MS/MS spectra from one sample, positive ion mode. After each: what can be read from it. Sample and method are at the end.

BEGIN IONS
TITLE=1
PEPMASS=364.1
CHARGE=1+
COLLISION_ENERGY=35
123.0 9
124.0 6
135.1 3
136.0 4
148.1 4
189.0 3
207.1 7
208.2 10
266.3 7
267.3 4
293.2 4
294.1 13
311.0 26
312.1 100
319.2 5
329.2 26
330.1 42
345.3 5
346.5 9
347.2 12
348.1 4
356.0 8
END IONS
Tentative composition C14H22NO10+. The call may need more than this one scan. Elutes at 19.2 min.

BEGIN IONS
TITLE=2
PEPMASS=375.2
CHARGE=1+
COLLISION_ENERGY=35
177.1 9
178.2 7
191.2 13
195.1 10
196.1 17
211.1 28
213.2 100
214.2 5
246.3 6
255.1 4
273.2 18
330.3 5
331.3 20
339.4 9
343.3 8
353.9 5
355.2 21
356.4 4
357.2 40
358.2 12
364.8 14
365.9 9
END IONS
Tentative composition C15H27N4O7+. The call may need more than this one scan. Elutes at 19.3 min.

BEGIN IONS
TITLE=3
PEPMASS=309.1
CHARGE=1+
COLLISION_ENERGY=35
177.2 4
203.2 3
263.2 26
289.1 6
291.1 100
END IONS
Tentative composition C15H17O7+. The call may need more than this one scan. Elutes at 19.8 min.

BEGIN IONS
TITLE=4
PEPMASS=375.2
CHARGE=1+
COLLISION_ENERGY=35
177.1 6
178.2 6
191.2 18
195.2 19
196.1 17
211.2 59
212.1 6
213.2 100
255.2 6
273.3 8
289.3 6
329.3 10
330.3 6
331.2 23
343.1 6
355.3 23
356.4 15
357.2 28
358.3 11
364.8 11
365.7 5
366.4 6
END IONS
Tentative composition C15H27N4O7+. The call may need more than this one scan. Elutes at 19.3 min.

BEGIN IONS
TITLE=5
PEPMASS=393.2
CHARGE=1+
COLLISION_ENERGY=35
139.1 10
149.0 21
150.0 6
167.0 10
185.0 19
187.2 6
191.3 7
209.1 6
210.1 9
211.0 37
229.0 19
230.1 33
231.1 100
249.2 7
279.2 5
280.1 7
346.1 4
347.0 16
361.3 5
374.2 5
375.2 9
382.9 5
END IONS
Tentative composition C19H29N4O5+. The call may need more than this one scan. Elutes at 19.8 min.
Chance of each structure for C19H28N4O5 [M+H]+: Asn-Phe-Leu, CC(C)CC(NC(=O)C(Cc1ccccc1)NC(=O)C(N)CC(N)=O)C(=O)O 17% | Asn-Phe-Ile, CCC(C)C(NC(=O)C(Cc1ccccc1)NC(=O)C(N)CC(N)=O)C(=O)O 5% | something else 78%

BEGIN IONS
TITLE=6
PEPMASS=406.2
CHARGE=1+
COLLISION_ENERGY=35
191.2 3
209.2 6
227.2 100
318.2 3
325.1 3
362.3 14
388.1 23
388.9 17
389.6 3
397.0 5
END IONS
Tentative composition C18H32NO9+. The call may need more than this one scan. Elutes at 19.5 min.

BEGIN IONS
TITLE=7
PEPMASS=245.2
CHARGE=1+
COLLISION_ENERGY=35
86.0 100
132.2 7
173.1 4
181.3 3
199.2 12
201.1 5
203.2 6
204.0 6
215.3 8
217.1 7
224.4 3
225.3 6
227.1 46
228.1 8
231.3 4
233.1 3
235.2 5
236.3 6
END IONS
Tentative composition C12H25N2O3+. The call may need more than this one scan. Elutes at 19.1 min.
Chance of each structure for C12H24N2O3 [M+H]+: Leucylleucine, CC(C)CC(N)C(=O)NC(CC(C)C)C(=O)O 28% | H-Leu-Ile-OH, CCC(C)C(NC(=O)C(N)CC(C)C)C(=O)O 3% | something else 69%

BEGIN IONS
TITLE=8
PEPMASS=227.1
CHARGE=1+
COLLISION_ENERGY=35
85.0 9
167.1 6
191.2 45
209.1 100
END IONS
Tentative composition C12H19O4+. The call may need more than this one scan. Elutes at 19.5 min.

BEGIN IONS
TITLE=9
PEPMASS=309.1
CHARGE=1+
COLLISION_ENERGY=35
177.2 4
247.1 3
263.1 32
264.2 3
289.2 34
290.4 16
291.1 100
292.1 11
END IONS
Tentative composition C15H17O7+. The call may need more than this one scan. Elutes at 19.6 min.

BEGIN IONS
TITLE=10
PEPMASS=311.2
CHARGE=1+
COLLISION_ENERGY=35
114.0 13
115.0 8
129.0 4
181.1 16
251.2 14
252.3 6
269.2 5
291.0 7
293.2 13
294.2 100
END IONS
Tentative composition C17H27O5+. The call may need more than this one scan. Elutes at 19.4 min.

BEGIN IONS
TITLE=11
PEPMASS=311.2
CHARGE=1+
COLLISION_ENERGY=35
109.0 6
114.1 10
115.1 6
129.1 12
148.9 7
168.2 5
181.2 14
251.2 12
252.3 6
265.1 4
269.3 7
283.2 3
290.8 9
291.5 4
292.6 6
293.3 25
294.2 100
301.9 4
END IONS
Tentative composition C17H27O5+. The call may need more than this one scan. Elutes at 19.4 min.

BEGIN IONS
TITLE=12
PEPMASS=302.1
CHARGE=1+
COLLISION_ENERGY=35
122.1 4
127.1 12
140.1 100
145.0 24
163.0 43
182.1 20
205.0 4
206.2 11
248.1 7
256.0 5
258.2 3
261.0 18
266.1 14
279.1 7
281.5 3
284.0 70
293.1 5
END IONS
Tentative composition C13H20NO7+. The call may need more than this one scan. Elutes at 19.5 min.

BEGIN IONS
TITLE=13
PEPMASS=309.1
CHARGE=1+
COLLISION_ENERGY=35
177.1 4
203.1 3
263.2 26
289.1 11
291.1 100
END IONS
Tentative composition C15H17O7+. The call may need more than this one scan. Elutes at 19.7 min.

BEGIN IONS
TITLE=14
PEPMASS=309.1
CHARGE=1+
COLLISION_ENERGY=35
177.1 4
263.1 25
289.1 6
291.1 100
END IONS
Tentative composition C15H17O7+. The call may need more than this one scan. Elutes at 19.8 min.

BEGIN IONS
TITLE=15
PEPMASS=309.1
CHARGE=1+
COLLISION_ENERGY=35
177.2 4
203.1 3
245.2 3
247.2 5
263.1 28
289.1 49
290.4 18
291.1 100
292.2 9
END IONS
Tentative composition C15H17O7+. The call may need more than this one scan. Elutes at 19.6 min.

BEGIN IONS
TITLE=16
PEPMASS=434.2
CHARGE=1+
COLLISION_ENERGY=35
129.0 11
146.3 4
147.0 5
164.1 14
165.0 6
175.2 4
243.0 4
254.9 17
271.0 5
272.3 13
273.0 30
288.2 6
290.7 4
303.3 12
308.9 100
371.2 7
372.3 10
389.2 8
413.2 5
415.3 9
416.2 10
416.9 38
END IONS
Tentative composition C19H32NO10+. The call may need more than this one scan. Elutes at 19.5 min.

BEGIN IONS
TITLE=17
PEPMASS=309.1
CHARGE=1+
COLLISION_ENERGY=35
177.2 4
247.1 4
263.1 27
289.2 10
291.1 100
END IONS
Tentative composition C15H17O7+. The call may need more than this one scan. Elutes at 19.7 min.

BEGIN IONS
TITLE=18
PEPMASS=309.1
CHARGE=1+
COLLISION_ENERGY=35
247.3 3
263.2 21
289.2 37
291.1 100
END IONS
Tentative composition C15H17O7+. The call may need more than this one scan. Elutes at 19.6 min.

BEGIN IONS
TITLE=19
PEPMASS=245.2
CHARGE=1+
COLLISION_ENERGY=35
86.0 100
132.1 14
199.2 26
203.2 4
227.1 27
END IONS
Tentative composition C12H25N2O3+. The call may need more than this one scan. Elutes at 19.7 min.

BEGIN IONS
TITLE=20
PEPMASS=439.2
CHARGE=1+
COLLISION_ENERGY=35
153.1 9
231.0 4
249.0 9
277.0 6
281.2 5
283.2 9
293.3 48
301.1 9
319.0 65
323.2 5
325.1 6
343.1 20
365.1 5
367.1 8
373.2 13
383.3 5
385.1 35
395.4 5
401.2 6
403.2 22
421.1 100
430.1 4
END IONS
Tentative composition C20H32NaO9+. The call may need more than this one scan. Elutes at 19.5 min.

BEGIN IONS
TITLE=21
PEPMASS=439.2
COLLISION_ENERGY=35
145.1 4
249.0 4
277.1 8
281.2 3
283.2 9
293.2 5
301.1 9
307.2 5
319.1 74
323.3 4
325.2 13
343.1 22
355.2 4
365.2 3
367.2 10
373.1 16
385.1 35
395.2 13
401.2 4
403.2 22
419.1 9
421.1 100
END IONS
Tentative composition C22H31O9+. The call may need more than this one scan. Elutes at 19.6 min.

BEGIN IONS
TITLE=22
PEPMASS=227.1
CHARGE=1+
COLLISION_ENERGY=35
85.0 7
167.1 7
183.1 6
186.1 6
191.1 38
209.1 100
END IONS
Tentative composition C12H19O4+. The call may need more than this one scan. Elutes at 19.5 min.

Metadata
Listed for the study as a whole: Medicago truncatula, blank sample
Instrument: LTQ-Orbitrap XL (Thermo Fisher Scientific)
Sample metadata: tissue: shoot; cultivar: Jemalong A17; organism: Medicago truncatula
Dataset: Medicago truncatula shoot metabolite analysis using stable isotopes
